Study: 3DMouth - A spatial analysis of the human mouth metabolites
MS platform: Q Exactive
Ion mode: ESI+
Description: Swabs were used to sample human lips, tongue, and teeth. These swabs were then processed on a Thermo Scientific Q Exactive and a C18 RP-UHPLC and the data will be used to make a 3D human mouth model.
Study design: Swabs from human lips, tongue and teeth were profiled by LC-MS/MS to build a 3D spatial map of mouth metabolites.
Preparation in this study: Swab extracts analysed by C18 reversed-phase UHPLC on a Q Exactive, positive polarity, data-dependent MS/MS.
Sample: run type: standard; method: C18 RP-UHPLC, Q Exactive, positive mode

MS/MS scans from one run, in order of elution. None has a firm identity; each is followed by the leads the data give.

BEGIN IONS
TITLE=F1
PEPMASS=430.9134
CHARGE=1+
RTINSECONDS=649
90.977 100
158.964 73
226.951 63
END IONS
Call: Reads as salt cluster ion (C6H6O12Na7+).

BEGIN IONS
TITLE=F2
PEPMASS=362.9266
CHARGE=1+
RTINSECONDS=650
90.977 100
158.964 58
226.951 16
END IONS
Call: Reads as salt cluster ion (C5H5O10Na6+).

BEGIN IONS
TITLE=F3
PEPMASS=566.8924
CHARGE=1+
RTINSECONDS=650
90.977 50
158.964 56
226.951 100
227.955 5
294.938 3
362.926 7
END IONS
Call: Reads as inorganic or metal-containing ion.

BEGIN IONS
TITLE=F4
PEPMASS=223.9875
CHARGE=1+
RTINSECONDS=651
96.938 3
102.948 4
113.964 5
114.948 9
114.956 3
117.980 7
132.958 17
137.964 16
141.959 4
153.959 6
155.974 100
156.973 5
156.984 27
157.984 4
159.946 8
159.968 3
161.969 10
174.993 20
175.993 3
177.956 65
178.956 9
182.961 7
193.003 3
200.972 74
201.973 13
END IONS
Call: Reads as inorganic or metal-containing ion.

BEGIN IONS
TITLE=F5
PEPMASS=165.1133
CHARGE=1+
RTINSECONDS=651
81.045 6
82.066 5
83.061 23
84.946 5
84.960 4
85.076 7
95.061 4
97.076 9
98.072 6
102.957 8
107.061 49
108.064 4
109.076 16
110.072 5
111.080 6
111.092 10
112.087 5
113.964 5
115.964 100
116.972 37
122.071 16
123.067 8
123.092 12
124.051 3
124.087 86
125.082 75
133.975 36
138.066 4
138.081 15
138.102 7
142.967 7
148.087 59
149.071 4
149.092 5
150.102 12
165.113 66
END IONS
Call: Best ion formula, uncertain: C8H13N4+.
Annotated peaks: 165.113: precursor | 148.087: C8H10N3+ loss of NH3 | 138.102: C7H12N3+ loss of HCN | 125.082: C5H9N4+ loss of C3H4 | 124.087: C6H10N3+ loss of C2H3N | 123.092: C7H11N2+ loss of CH2N2 | 123.067: C5H7N4+ loss of C3H6 | 122.071: C6H8N3+ loss of C2H5N | 112.087: C5H10N3+ loss of C3H3N | 111.092: C6H11N2+ loss of C2H2N2 | 110.072: C5H8N3+ loss of C3H5N | 109.076: C6H9N2+ loss of C2H4N2 | 107.061: C6H7N2+ loss of C2H6N2 | 98.072: C4H8N3+ loss of C4H5N | 97.076: C5H9N2+ loss of C3H4N2 | 95.061: C5H7N2+ loss of C3H6N2 | 85.076: C4H9N2+ loss of C4H4N2 | 83.061: C4H7N2+ loss of C4H6N2 | 82.066: C5H8N+ loss of C3H5N3 | 81.045: C4H5N2+ loss of C4H8N2

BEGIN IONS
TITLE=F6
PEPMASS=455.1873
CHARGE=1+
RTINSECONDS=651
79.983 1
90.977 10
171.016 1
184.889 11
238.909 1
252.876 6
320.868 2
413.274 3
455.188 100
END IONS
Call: Best ion formula, uncertain: C20H32NaO10+. Another ion of the same compound would help confirm this.

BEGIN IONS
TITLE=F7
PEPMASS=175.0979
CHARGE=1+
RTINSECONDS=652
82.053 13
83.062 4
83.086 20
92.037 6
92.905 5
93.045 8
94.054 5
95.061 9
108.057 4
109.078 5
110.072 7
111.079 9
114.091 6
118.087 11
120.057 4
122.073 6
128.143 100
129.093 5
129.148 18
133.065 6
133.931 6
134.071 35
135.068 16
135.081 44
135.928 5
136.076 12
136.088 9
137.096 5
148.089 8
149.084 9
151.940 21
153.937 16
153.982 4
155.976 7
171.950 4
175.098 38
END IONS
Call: The ion is C9H11N4+. This scan alone may not settle the call. Much of the strong signal is not assigned to this ion.

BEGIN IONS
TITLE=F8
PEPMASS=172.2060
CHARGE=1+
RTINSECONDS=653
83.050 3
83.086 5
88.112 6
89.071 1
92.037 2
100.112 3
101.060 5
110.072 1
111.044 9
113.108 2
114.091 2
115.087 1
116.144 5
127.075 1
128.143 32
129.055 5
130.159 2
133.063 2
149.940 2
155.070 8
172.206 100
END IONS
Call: Ion C11H26N+, likely [M+H]+ of C11H25N; structure open. Likely class: Organonitrogen compounds.
Annotated peaks: 172.206: precursor | 130.159: C8H20N+ loss of C3H6 | 128.143: C8H18N+ loss of C3H8 | 116.144: C7H18N+ loss of C4H8 | 100.112: C6H14N+ loss of C5H12 | 88.112: C5H14N+ loss of C6H12 | 83.086: C6H11+ loss of C5H15N

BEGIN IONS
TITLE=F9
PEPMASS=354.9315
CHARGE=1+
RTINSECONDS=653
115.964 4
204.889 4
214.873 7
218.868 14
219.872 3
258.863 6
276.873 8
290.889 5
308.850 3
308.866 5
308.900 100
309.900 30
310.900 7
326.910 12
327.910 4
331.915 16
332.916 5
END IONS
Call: Reads as inorganic or metal-containing ion.

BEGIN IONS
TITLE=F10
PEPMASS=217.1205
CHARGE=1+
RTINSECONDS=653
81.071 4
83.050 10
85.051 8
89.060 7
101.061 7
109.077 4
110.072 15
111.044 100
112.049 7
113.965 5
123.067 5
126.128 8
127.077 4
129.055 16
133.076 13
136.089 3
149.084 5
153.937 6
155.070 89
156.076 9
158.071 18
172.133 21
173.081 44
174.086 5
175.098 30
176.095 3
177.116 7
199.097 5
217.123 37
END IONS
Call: Best ion formula, uncertain: C10H13N6+. This scan alone may not settle the call. Much of the strong signal is not assigned to this ion.

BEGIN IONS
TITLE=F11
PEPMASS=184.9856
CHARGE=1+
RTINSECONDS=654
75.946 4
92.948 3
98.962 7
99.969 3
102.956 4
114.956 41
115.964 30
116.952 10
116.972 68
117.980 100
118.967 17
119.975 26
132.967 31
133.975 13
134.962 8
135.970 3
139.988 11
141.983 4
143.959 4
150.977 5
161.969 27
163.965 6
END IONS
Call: Reads as inorganic or metal-containing ion.

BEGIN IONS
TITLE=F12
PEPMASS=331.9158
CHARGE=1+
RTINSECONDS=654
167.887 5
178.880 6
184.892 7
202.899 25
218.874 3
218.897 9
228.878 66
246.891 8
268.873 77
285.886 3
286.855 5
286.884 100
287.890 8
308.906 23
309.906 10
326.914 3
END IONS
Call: Reads as inorganic or metal-containing ion.

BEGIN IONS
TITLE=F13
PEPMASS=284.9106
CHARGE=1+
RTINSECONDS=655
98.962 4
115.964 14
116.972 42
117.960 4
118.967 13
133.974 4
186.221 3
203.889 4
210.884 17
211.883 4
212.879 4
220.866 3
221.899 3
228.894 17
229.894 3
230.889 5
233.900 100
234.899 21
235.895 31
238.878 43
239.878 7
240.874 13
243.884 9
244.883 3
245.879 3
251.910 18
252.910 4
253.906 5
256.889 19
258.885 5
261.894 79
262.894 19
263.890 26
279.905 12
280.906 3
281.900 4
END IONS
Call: Reads as inorganic or metal-containing ion.

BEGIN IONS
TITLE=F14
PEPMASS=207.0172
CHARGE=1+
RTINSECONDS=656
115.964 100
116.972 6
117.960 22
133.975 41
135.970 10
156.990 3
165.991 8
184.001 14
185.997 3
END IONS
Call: Reads as inorganic or metal-containing ion.

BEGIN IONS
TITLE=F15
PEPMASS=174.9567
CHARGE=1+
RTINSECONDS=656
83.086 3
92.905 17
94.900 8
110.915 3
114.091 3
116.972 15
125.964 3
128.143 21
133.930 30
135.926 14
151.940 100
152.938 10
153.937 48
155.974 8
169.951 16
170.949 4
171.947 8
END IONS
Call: Reads as inorganic or metal-containing ion.
